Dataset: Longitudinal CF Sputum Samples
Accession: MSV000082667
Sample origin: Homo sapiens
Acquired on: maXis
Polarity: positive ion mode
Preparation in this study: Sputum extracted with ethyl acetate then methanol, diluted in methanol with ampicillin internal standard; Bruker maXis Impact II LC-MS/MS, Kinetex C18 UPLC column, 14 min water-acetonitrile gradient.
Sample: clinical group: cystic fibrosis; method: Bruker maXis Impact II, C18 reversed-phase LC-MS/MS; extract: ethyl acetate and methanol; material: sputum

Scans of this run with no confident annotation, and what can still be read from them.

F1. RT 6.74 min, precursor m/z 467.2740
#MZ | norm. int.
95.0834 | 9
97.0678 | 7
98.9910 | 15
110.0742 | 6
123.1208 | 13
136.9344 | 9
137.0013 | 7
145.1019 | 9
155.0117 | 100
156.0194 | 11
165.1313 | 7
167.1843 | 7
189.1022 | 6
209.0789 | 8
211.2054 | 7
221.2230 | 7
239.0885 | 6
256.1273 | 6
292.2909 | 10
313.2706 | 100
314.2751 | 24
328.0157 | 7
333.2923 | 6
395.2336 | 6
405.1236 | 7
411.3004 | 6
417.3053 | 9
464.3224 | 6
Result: Peaks explained: 313.2706 C19H37O3+, 209.0789 C11H13O4+, 145.1019 C11H13+. Ion formula probably C22H44O8P+.

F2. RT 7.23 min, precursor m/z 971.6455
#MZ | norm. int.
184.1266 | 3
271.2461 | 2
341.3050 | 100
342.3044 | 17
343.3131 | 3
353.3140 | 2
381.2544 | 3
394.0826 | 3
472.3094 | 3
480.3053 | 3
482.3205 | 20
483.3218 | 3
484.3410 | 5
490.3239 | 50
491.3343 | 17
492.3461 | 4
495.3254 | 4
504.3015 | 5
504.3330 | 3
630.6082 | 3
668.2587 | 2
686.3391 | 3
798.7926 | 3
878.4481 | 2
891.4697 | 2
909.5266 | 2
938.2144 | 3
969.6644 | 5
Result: Tentatively the lipid PI 42:1 (C51H97O13P, [M+Na]+). Another ion of the same compound would help confirm this.

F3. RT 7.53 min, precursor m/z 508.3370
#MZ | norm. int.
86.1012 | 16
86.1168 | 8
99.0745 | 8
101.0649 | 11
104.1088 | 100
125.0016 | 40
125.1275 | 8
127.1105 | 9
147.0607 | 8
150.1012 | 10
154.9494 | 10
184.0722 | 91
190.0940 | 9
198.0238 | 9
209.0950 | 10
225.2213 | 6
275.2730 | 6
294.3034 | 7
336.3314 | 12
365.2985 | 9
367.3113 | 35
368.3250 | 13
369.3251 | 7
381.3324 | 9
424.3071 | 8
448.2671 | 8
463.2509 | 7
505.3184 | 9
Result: Peaks explained: 381.3324 C24H45O3+, 209.0950 C15H13O+, 127.1105 C8H15O+. The ion is C25H51NO7P+. Class: Glycerophospholipids.

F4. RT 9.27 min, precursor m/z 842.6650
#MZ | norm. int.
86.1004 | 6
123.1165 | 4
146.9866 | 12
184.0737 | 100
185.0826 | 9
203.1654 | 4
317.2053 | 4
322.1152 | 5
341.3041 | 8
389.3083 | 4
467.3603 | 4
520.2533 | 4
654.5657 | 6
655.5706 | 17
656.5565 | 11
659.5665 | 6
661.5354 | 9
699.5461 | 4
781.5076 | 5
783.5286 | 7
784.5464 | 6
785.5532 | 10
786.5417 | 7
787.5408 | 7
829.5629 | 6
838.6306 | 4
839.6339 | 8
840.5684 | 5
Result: Likely the lipid PC 40:2 (C48H92NO8P, [M+H]+). A better scan would help confirm this.

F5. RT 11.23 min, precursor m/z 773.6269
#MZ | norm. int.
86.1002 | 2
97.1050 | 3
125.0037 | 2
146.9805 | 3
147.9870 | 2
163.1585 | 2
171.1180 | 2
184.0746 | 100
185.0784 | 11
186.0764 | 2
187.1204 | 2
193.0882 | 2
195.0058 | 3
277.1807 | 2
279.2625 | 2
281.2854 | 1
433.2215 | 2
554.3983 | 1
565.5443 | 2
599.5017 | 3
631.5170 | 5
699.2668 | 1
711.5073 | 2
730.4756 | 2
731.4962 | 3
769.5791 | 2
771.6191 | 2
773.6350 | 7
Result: Ion formula probably C44H87NO7P+. What was isolated is the M+1 isotope of that ion.
